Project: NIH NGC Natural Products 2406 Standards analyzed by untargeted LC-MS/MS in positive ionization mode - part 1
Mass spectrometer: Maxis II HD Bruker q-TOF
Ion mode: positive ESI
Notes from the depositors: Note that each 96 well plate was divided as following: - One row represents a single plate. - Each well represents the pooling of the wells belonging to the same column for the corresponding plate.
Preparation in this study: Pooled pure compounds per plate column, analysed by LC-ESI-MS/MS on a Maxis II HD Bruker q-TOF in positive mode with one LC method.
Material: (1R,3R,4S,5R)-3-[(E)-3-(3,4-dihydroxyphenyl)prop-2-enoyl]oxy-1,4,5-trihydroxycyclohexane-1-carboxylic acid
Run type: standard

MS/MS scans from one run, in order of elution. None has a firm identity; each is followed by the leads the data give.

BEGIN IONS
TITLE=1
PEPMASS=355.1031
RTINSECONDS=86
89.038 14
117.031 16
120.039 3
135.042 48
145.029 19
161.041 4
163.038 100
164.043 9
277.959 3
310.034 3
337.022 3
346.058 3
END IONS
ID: [M+H]+ of C16H18O9, probably Chlorogenic Acid, O=C(C=Cc1ccc(O)c(O)c1)OC1CC(O)(C(=O)O)CC(O)C1O. Class: Cinnamic acids and derivatives.
Chance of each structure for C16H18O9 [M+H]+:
  Chlorogenic Acid, O=C(C=Cc1ccc(O)c(O)c1)OC1CC(O)(C(=O)O)CC(O)C1O: 84%
  Cryptochlorogenic acid, O=C(C=Cc1ccc(O)c(O)c1)OC1C(O)CC(O)(C(=O)O)CC1O: 4%
  something else: 12%
Peak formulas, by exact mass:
  89.038 C7H5+
  145.029 C9H5O2+
  163.038 C9H7O3+ caffeoyl acylium

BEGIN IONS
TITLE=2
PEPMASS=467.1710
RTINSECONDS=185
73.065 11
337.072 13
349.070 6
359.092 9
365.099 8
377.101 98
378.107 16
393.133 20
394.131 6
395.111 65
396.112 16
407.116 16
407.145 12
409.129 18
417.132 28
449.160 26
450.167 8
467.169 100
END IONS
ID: Ion formula probably C26H27O8+.
Peak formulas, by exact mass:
  73.065 C4H9O+
  337.072 C19H13O6+
  349.070 C20H13O6+
  365.099 C21H17O6+
  377.101 C22H17O6+ (loss of C4H10O2)
  393.133 C23H21O6+ (loss of C3H6O2)
  395.111 C22H19O7+ (loss of C4H8O)
  407.116 C23H19O7+ (loss of C3H8O)
  407.145 C24H23O6+ (loss of C2H4O2)
  409.129 C23H21O7+ (loss of C3H6O)
  417.132 C25H21O6+ (loss of CH6O2)
  449.160 C26H25O7+ (loss of H2O)
  467.169 C26H27O8+ precursor

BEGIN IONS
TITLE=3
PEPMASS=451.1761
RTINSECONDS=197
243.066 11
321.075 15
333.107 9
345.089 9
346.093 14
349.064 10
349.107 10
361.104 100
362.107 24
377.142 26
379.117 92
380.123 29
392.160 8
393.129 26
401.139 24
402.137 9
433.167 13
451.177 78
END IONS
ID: Ion formula probably C26H27O7+.
Chance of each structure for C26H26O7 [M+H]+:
  COc1ccc(-c2coc3c4c(c(CC5OC5(C)C)c(O)c3c2=O)OC(C)(C)C=C4)cc1O: 10%
  COc1cc(-c2coc3c4c(c(CC5OC5(C)C)c(O)c3c2=O)OC(C)(C)C=C4)ccc1O: 4%
  COc1ccc(-c2coc3c4c(c(CC5OC5(C)C)c(O)c3c2=O)OC(C)(C)C2OC42)cc1: 4%
  something else: 82%
Peak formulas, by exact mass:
  243.066 C14H11O4+
  321.075 C19H13O5+
  349.107 C21H17O5+
  361.104 C22H17O5+ (loss of C4H10O2)
  377.142 C23H21O5+ (loss of C3H6O2)
  379.117 C22H19O6+ (loss of C4H8O)
  393.129 C23H21O6+ (loss of C3H6O)
  401.139 C25H21O5+ (loss of CH6O2)
  433.167 C26H25O6+ (loss of H2O)
  451.177 C26H27O7+ precursor

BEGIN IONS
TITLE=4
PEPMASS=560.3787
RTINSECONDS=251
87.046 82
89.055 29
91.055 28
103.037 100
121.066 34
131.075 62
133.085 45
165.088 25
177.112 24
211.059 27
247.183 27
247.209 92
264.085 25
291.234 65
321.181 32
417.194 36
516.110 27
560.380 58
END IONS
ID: Ion formula C29H54NO9+; adduct and structure open. A better scan would help confirm this.
Peak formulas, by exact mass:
  87.046 C4H7O2+
  91.055 C7H7+
  103.037 C4H7O3+
  121.066 C8H9O+
  133.085 C6H13O3+
  177.112 C8H17O4+
  211.059 C10H11O5+
  247.209 C17H27O+
  264.085 C13H14NO5+
  291.234 C19H31O2+
  560.380 C29H54NO9+ precursor

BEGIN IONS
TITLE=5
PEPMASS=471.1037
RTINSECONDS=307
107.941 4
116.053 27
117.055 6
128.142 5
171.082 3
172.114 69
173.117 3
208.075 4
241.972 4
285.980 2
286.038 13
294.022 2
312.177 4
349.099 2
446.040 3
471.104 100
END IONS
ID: Probably not a sample metabolite as such: aluminium adduct ion, AlC17H25O12Na+.

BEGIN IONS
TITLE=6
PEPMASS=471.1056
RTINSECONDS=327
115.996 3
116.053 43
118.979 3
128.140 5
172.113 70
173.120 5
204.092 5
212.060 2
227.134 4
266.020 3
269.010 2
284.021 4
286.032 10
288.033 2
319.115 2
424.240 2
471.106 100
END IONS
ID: Probably not a sample metabolite as such: aluminium adduct ion, AlC17H25O12Na+.

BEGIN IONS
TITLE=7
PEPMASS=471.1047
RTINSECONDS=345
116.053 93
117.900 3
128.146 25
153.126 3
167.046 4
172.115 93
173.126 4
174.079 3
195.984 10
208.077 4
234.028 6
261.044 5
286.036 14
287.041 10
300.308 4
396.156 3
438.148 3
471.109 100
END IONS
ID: Probably not a sample metabolite as such: aluminium adduct ion, AlC17H25O12Na+.

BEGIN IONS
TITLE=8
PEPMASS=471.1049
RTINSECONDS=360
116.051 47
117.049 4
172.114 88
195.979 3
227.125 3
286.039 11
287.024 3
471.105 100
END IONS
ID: Probably not a sample metabolite as such: aluminium adduct ion, AlC17H25O12Na+.

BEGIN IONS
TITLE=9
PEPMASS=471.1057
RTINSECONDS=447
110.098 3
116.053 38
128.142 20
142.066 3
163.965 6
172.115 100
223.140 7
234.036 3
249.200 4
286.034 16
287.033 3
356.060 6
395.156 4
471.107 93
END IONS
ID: Probably not a sample metabolite as such: aluminium adduct ion, AlC17H25O12Na+.

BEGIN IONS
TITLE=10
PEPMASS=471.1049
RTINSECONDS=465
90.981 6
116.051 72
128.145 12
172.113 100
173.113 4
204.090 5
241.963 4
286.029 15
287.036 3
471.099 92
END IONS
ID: Probably not a sample metabolite as such: aluminium adduct ion, AlC17H25O12Na+.

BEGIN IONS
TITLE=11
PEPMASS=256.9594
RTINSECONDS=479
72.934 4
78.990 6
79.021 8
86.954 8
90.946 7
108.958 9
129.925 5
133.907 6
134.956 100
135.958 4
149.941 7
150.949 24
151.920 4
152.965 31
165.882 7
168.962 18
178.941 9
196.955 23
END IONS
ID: Likely inorganic or metal-containing ion.

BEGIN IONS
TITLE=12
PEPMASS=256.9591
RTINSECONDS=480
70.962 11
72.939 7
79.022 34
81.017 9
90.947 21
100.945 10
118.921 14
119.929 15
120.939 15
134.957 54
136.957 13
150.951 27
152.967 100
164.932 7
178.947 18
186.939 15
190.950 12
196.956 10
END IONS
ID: Likely inorganic or metal-containing ion.
